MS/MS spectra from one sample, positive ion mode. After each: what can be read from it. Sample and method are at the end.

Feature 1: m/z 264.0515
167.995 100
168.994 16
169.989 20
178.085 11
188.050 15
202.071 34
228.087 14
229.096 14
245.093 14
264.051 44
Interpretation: Tentative composition C13H14NOS2+. A better scan would help confirm this. Some main peaks are unassigned, so the spectrum may be mixed. RT 359 s.

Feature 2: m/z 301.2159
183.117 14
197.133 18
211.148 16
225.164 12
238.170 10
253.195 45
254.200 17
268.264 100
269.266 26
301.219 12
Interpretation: Tentative composition C20H29O2+. Some main peaks are unassigned, so the spectrum may be mixed. RT 359 s.

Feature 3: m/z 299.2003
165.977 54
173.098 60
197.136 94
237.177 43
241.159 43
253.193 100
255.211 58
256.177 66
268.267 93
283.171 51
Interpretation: Tentative composition C20H27O2+. Some main peaks are unassigned, so the spectrum may be mixed. RT 362 s.

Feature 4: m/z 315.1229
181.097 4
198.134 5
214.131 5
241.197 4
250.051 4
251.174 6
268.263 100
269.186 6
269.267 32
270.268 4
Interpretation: Tentative composition C18H19O5+. A better scan would help confirm this. Some main peaks are unassigned, so the spectrum may be mixed. RT 364 s.

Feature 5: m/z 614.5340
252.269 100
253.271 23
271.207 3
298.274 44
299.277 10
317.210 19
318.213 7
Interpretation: Formula candidates: C36H72NO6+ (score 0.76, explains 53%). If right, neutral C36H68O6, [M+NH4]+. Assuming C36H72NO6+: fragments: 317.210 C20H29O3+, 298.274 C18H36NO2+, 252.269 C17H34N+. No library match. RT 369 s.

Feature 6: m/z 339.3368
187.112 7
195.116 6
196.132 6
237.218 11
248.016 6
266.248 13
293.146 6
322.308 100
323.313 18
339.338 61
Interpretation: Composition C21H43N2O+; not identified further. RT 369 s.

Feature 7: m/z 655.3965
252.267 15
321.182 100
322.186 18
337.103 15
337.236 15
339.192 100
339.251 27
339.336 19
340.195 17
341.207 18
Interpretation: Tentative composition C40H56NaO6+. A better scan would help confirm this. Confidence 0.74. RT 371 s.
Annotated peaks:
- 321.182 C20H26NaO2+
- 339.192 C20H28NaO3+
- 341.207 C20H30NaO3+

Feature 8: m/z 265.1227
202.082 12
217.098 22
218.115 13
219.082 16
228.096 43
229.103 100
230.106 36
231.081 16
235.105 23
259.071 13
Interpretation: Tentative composition C18H17O2+. A better scan would help confirm this. Some main peaks are unassigned, so the spectrum may be mixed. RT 371 s.

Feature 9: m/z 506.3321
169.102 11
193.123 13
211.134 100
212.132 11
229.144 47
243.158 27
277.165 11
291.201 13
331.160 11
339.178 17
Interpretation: Tentative composition C25H48NO9+. Confidence 0.80. RT 374 s.
Annotated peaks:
- 169.102 C13H13+
- 193.123 C12H17O2+
- 211.134 C12H19O3+
- 243.158 C13H23O4+
- 277.165 C13H25O6+

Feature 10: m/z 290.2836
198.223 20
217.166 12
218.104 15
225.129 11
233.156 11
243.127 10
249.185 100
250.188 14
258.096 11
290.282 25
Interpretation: Composition C20H36N+; not identified further. A better scan would help confirm this. Some main peaks are unassigned, so the spectrum may be mixed. RT 382 s.

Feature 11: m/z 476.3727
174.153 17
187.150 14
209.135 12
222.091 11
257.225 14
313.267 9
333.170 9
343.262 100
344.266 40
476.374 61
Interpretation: Tentative composition C29H50NO4+. RT 384 s.

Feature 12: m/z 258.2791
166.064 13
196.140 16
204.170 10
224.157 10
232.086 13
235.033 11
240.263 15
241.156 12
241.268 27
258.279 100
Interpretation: Tentative composition C16H36NO+. A better scan would help confirm this. Some main peaks are unassigned, so the spectrum may be mixed. RT 384 s.

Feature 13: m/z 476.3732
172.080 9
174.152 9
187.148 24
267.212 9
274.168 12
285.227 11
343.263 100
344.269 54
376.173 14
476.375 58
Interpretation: Tentative composition C29H50NO4+. Confidence 0.84. RT 385 s.
Annotated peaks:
- 187.148 C14H19+
- 343.263 C23H35O2+
- 476.375 C29H50NO4+ precursor

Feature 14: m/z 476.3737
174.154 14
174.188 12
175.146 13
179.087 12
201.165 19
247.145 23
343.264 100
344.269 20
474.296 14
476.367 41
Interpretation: Tentative composition C29H50NO4+. RT 386 s.

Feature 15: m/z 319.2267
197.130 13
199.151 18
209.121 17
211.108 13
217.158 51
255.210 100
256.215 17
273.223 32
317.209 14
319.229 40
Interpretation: Ion C20H31O3+, likely [M+H]+ of C20H30O3; structure open. Confidence 0.79. RT 388 s.
Annotated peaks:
- 217.158 C15H21O+
- 255.210 C19H27+ (loss of CH2O2 + H2O)
- 319.229 C20H31O3+ precursor

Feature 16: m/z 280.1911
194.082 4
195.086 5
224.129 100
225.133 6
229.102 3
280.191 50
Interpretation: Ion C16H26NO3+, likely [M+H]+ of C16H25NO3; structure open. A better scan would help confirm this. Confidence 0.72. RT 388 s.
Annotated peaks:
- 224.129 C12H18NO3+ (loss of C4H8)
- 280.191 C16H26NO3+ precursor

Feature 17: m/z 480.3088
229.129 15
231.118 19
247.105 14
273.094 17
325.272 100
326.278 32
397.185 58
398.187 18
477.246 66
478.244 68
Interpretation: Tentative composition C23H47NO7P+. Some main peaks are unassigned, so the spectrum may be mixed. RT 389 s.

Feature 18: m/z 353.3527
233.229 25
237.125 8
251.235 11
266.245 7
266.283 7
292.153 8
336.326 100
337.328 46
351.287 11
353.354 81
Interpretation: Probably FA 18:1 amide of putrescine, C22H44N2O, as [M+H]+. Confidence 0.74. RT 390 s.
Annotated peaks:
- 266.283 C18H36N+ (loss of C4H9NO)
- 336.326 C22H42NO+ (loss of NH3)
- 353.354 C22H45N2O+ precursor

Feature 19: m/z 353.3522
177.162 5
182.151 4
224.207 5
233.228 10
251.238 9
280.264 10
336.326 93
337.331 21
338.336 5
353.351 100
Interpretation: Probably FA 18:1 amide of putrescine, C22H44N2O, as [M+H]+. Confidence 0.74. RT 391 s.
Annotated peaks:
- 280.264 C18H34NO+ (loss of C4H11N)
- 336.326 C22H42NO+ (loss of NH3)
- 353.351 C22H45N2O+ precursor

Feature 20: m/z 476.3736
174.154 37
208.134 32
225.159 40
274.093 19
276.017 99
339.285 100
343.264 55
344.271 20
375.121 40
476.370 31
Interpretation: Tentative composition C29H50NO4+. Some main peaks are unassigned, so the spectrum may be mixed. RT 394 s.

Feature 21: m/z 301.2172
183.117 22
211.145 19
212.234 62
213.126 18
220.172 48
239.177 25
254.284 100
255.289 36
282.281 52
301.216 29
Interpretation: Tentative composition C20H29O2+. A better scan would help confirm this. Some main peaks are unassigned, so the spectrum may be mixed. RT 395 s.

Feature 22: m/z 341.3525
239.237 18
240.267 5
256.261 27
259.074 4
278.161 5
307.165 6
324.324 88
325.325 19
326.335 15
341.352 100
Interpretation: Ion C21H45N2O+, likely [M+H]+ of C21H44N2O; structure open. RT 396 s.

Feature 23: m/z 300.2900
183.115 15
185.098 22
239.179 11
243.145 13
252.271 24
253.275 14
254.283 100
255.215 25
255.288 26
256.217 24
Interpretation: Composition C18H38NO2+; not identified further. Some main peaks are unassigned, so the spectrum may be mixed. RT 397 s.

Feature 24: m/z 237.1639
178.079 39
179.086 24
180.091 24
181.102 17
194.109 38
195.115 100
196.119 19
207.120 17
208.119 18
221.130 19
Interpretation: Tentative composition C18H21+. RT 408 s.

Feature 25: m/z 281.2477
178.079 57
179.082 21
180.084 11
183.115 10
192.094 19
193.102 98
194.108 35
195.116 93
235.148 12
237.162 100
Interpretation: Tentative composition C18H33O2+. A better scan would help confirm this. Some main peaks are unassigned, so the spectrum may be mixed. RT 408 s.

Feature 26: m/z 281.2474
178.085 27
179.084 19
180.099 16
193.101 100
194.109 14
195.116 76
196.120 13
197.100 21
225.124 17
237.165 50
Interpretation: Tentative composition C18H33O2+. Some main peaks are unassigned, so the spectrum may be mixed. RT 409 s.

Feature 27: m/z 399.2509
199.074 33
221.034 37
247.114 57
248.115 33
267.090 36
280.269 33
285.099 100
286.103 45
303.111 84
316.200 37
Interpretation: Tentative composition C18H40O7P+. Some main peaks are unassigned, so the spectrum may be mixed. RT 410 s.

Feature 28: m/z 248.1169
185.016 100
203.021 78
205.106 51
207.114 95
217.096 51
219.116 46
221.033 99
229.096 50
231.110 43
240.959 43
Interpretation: Tentative composition C10H19ClN3O2+. A better scan would help confirm this. Some main peaks are unassigned, so the spectrum may be mixed. RT 410 s.

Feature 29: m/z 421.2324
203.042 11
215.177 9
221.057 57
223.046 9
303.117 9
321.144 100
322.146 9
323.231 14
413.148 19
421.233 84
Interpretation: [M+Na]+ of C18H39O7P; best candidate, uncertain: Tri(butoxyethyl)phosphate, CCCCOCCOP(=O)(OCCOCCCC)OCCOCCCC. Likely class: Organic phosphoric acids and derivatives. Confidence 0.62. RT 411 s.
Candidates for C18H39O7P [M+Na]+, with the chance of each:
- 0.71 Tri(butoxyethyl)phosphate, CCCCOCCOP(=O)(OCCOCCCC)OCCOCCCC
- 0.29 none of these
Annotated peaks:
- 321.144 C12H27NaO6P+
- 421.233 C18H39NaO7P+ precursor

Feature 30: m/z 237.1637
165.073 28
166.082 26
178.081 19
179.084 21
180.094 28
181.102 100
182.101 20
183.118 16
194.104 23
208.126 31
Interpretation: Tentative composition C18H21+. A better scan would help confirm this. Some main peaks are unassigned, so the spectrum may be mixed. RT 412 s.

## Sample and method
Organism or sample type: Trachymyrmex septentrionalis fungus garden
Acquired on: maXis
Study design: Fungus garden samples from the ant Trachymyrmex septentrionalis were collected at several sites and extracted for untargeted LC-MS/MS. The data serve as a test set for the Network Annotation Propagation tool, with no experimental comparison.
Method: C18 reversed phase, ESI, maXis Q-TOF
Extract: dichloromethane/methanol
Material: fungus garden
Data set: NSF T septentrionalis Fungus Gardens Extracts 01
